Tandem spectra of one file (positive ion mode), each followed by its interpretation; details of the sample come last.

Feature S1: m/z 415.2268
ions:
  70.066: 6  # C4H8N+
  95.034: 7
  109.050: 6
  152.118: 21  # C8H14N3+
  153.063: 8
  153.121: 11
  197.128: 44  # C10H17N2O2+
  219.110: 100
  220.113: 9
  224.141: 7
  225.120: 8  # C9H18N2NaO3+
  226.118: 11
  228.064: 6
  237.121: 9
  246.077: 7  # C13H12NO4+
  261.123: 6
  262.126: 6
  291.145: 7
-> Ion formula probably C20H32N4NaO4+. A better scan would help confirm this. Estimated probability 0.59. It comes off at 1.5 min.

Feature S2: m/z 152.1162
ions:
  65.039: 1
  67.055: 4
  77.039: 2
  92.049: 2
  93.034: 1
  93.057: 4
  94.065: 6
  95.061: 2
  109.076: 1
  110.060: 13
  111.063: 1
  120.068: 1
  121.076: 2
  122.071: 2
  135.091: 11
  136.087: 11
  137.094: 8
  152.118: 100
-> Low-mass fragments fit 92.049 C6H6N+. It comes off at 1.6 min.

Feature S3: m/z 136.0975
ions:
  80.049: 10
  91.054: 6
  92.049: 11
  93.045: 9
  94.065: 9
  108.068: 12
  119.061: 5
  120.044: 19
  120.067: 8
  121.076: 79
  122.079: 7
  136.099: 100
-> Low-mass fragments fit 91.054 C7H7+, 80.049 C5H6N+. It comes off at 2.1 min.

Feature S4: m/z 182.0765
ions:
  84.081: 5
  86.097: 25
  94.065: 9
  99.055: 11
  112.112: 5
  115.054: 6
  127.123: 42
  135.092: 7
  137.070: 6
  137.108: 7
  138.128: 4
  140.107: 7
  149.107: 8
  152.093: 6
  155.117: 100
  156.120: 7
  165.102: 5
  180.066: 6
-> Low-mass fragments fit 94.065 C6H8N+. It comes off at 2.2 min.

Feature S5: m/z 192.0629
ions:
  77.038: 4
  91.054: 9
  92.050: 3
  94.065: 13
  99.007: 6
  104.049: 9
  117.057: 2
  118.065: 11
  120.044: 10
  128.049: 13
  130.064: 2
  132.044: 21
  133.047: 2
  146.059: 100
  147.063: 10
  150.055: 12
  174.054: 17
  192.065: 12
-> Low-mass fragments fit 94.065 C6H8N+, 91.054 C7H7+. It comes off at 2.5 min.

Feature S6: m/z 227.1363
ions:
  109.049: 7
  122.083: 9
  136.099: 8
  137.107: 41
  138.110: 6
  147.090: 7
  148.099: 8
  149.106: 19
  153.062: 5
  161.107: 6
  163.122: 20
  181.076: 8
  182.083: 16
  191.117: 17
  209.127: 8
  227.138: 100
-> Mass differences fit H2O to 209.127, 2 H2O to 191.117. It comes off at 2.7 min.

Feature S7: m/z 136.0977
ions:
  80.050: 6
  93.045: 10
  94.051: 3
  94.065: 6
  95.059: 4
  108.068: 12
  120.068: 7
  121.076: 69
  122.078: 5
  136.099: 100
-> Low-mass fragments fit 94.065 C6H8N+. It comes off at 3.0 min.

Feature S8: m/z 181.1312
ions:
  69.045: 11  # C3H5N2+
  95.060: 9  # C5H7N2+
  96.068: 8
  109.077: 1
  111.092: 49  # C6H11N2+
  112.095: 3
  115.054: 2
  121.076: 2  # C7H9N2+
  123.091: 2  # C7H11N2+
  137.107: 3  # C8H13N2+
  138.116: 2
  138.127: 2
  147.092: 2
  148.099: 2
  151.123: 2  # C9H15N2+
  162.091: 1
  163.123: 3  # C10H15N2+
  181.133: 100  # C10H17N2O+ (precursor)
-> Likely formula C10H16N2O ([M+H]+, ion C10H17N2O+). Estimated probability 0.90. It comes off at 3.6 min.
Ranked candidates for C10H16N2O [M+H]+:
- 2-(2-propan-2-ylimidazol-1-yl)cyclobutan-1-ol, CC(C)c1nccn1C1CCC1O, p=0.12
- something else, p=0.88

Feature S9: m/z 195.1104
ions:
  70.066: 8  # C4H8N+
  80.050: 6  # C5H6N+
  94.065: 6  # C6H8N+
  98.060: 8  # C5H8NO+
  107.060: 11  # C6H7N2+
  108.067: 6
  121.076: 22  # C7H9N2+
  122.083: 31
  123.091: 41  # C7H11N2+
  130.064: 12  # C9H8N+
  135.091: 14  # C8H11N2+
  136.098: 7
  148.075: 10  # C9H10NO+
  149.107: 100  # C9H13N2+
  150.111: 12
  154.073: 6
  177.102: 29  # C10H13N2O+
  195.112: 72  # C10H15N2O2+ (precursor)
-> Likely formula C10H14N2O2 ([M+H]+, ion C10H15N2O2+). Estimated probability 0.89. It comes off at 3.7 min.

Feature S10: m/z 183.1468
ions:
  69.045: 18  # C3H5N2+
  80.050: 5  # C5H6N+
  95.061: 31  # C5H7N2+
  96.068: 16
  106.065: 8  # C7H8N+
  108.069: 5
  109.076: 17  # C6H9N2+
  111.092: 35  # C6H11N2+
  115.054: 22
  121.076: 5  # C7H9N2+
  123.092: 42  # C7H11N2+
  124.097: 7
  142.065: 5
  151.123: 17  # C9H15N2+
  165.139: 7  # C10H17N2+
  166.146: 16
  181.133: 61
  183.149: 100  # C10H19N2O+ (precursor)
-> Likely formula C10H18N2O ([M+H]+, ion C10H19N2O+). Estimated probability 0.83. It comes off at 3.8 min.

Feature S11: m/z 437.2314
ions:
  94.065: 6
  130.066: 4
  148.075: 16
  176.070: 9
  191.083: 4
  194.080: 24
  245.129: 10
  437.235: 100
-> Low-mass fragments fit 130.066 C9H8N+, 94.065 C6H8N+. It comes off at 4.3 min.

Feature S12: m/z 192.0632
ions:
  94.065: 33  # C6H8N+
  106.065: 10  # C7H8N+
  106.998: 10
  118.066: 13  # C8H8N+
  120.044: 13  # C7H6NO+
  120.081: 11  # C8H10N+
  128.049: 13  # C9H6N+
  130.064: 52  # C9H8N+
  132.044: 20  # C8H6NO+
  146.059: 100  # C9H8NO+
  147.061: 13
  148.075: 66  # C9H10NO+
  150.055: 12  # C8H8NO2+
  172.039: 22
  174.054: 16  # C10H8NO2+
  176.070: 32
  177.043: 12
  192.065: 30  # C10H10NO3+ (precursor)
-> Likely formula C10H9NO3 ([M+H]+, ion C10H10NO3+). Estimated probability 0.74. It comes off at 4.5 min.

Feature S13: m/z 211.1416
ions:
  70.066: 18  # C4H8N+
  72.081: 7  # C4H10N+
  86.097: 25  # C5H12N+
  98.060: 15  # C5H8NO+
  121.076: 24  # C7H9N2+
  122.083: 37
  123.091: 22  # C7H11N2+
  135.092: 8  # C8H11N2+
  138.127: 7  # C9H16N+
  140.144: 11  # C9H18N+
  149.107: 19  # C9H13N2+
  154.074: 11
  161.107: 9  # C10H13N2+
  163.123: 43  # C10H15N2+
  185.164: 9
  191.117: 40
  209.128: 75
  211.143: 100  # C11H19N2O2+ (precursor)
-> Composition C11H19N2O2+; not identified further. Estimated probability 1.00. It comes off at 4.5 min.

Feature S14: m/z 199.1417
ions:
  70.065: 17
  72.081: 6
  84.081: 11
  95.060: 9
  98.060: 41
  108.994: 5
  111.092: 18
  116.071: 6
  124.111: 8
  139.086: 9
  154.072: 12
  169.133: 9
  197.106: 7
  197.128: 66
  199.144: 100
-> Low-mass fragments fit 72.081 C4H10N+. It comes off at 4.7 min.

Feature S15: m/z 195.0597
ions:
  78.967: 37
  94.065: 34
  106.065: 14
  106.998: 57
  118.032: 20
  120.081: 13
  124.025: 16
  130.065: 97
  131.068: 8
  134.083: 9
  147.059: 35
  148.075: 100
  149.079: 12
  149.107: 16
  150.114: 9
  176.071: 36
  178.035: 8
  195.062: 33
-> Low-mass fragments fit 130.065 C9H8N+, 120.081 C8H10N+, 106.065 C7H8N+, 94.065 C6H8N+. It comes off at 4.8 min.

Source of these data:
Species: Burkholderia
MS platform: impact
Preparation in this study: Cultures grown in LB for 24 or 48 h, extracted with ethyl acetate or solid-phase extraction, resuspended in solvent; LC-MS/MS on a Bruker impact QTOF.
Medium: LB
Extract: ethyl acetate
Time: 48 h
Strain: Burkholderia cenocepacia K56-2
Project: Burkholderia trimethoprim LB
Accession: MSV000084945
